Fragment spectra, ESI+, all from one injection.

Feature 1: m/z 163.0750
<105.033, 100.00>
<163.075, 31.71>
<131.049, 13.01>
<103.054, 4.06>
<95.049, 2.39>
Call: Ion C10H11O2+, likely [M+H]+ of C10H10O2; structure open. Estimated probability 0.88. Retention 221 s.
Ranked candidates for C10H10O2 [M+H]+: 18% Benzoylacetone, CC(=O)CC(=O)c1ccccc1; 15% Allyl benzoate, C=CCOC(=O)c1ccccc1; 67% not listed
Peak assignments: m/z 103.054 C8H7+ (C2H4O2 lost); m/z 105.033 C7H5O+ (C3H6O lost); m/z 131.049 C9H7O+ (CH4O lost); m/z 163.075 precursor

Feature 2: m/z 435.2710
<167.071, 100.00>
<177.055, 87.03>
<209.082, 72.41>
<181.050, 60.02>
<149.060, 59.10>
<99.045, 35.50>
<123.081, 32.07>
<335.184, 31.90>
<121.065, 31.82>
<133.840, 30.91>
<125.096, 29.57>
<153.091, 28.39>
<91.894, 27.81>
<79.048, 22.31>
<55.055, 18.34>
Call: Small ions: 167.071 C9H11O3+, 125.096 C8H13O+, 121.065 C8H9O+, 99.045 C5H7O2+, 55.055 C4H7+. Retention 223 s.

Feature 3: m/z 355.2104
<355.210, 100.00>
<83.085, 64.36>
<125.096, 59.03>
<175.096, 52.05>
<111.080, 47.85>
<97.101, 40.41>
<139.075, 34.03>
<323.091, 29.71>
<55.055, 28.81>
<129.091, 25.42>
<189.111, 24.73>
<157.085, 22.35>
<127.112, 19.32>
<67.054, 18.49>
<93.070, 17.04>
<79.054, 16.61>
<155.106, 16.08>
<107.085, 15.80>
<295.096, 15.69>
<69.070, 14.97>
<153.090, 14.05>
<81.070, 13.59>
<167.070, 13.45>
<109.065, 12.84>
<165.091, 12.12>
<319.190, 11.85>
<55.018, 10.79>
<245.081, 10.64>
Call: Ion formula probably C19H31O6+. Estimated probability 0.88. Retention 219 s.
Peak assignments: m/z 55.018 C3H3O+; m/z 55.055 C4H7+; m/z 67.054 C5H7+; m/z 69.070 C5H9+; m/z 79.054 C6H7+; m/z 81.070 C6H9+; m/z 83.085 C6H11+; m/z 93.070 C7H9+; m/z 97.101 C7H13+; m/z 107.085 C8H11+; m/z 109.065 C7H9O+; m/z 111.080 C7H11O+; m/z 125.096 C8H13O+; m/z 127.112 C8H15O+; m/z 129.091 C7H13O2+; m/z 139.075 C8H11O2+; m/z 153.090 C9H13O2+; m/z 155.106 C9H15O2+; m/z 157.085 C8H13O3+; m/z 165.091 C10H13O2+; m/z 167.070 C9H11O3+; m/z 175.096 C8H15O4+; m/z 189.111 C9H17O4+; m/z 319.190 C19H27O4+ (2 H2O lost); m/z 355.210 precursor

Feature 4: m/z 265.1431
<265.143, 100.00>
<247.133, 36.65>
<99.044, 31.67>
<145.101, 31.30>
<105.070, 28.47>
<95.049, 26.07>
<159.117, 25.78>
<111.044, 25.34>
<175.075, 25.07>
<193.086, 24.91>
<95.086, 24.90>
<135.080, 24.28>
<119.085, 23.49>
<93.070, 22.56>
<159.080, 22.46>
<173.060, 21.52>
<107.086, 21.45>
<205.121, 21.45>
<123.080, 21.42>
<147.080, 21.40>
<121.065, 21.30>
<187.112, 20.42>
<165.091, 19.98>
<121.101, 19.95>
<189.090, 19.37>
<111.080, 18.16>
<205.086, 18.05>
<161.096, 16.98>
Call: Ion formula C15H21O4+; adduct and structure open. This scan alone may not settle the call. Estimated probability 0.98. Retention 189 s.
Peak assignments: m/z 93.070 C7H9+; m/z 95.049 C6H7O+; m/z 95.086 C7H11+; m/z 99.044 C5H7O2+; m/z 105.070 C8H9+; m/z 107.086 C8H11+; m/z 111.044 C6H7O2+; m/z 111.080 C7H11O+; m/z 119.085 C9H11+; m/z 121.065 C8H9O+; m/z 121.101 C9H13+; m/z 135.080 C9H11O+; m/z 145.101 C11H13+; m/z 147.080 C10H11O+; m/z 159.080 C11H11O+; m/z 159.117 C12H15+; m/z 161.096 C11H13O+; m/z 165.091 C10H13O2+; m/z 175.075 C11H11O2+ (C4H10O2 lost); m/z 187.112 C13H15O+ (C2H6O3 lost); m/z 189.090 C12H13O2+ (C3H8O2 lost); m/z 193.086 C11H13O3+ (C4H8O lost); m/z 205.086 C12H13O3+ (C3H8O lost); m/z 247.133 C15H19O3+ (H2O lost); m/z 265.143 precursor

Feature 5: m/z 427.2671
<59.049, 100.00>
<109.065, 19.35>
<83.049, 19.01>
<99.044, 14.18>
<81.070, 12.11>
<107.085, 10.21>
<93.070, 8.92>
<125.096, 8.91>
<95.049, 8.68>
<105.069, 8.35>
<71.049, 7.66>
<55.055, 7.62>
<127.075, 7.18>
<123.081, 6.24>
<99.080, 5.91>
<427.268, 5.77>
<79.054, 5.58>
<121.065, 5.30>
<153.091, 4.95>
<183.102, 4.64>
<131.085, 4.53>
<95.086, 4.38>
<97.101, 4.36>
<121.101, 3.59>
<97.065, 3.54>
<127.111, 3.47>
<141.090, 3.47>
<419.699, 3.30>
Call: Formula candidates: C21H40NaO7+ 0.20. Small ions: 125.096 C8H13O+, 109.065 C7H9O+, 107.085 C8H11+, 105.069 C8H9+, 93.070 C7H9+, 83.049 C5H7O+, 81.070 C6H9+, 79.054 C6H7+, 71.049 C4H7O+, 59.049 C3H7O+, 55.055 C4H7+. Retention 220 s.

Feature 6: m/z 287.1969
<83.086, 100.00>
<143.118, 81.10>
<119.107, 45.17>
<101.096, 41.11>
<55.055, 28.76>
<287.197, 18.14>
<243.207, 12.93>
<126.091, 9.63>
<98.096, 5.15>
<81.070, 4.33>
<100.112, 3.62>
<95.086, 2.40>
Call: Ion C14H27N2O4+, likely [M+H]+ of C14H26N2O4; structure open. Estimated probability 0.70. Retention 225 s.
Peak assignments: m/z 55.055 C4H7+; m/z 81.070 C6H9+; m/z 83.086 C6H11+; m/z 98.096 C6H12N+; m/z 101.096 C6H13O+; m/z 119.107 C6H15O2+; m/z 126.091 C7H12NO+; m/z 143.118 C7H15N2O+; m/z 243.207 C13H27N2O2+ (CO2 lost); m/z 287.197 precursor

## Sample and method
Sample origin: Homo sapiens
Instrument: Q Exactive
Material: skin swab
Data set: Pharm vs Control Skin study
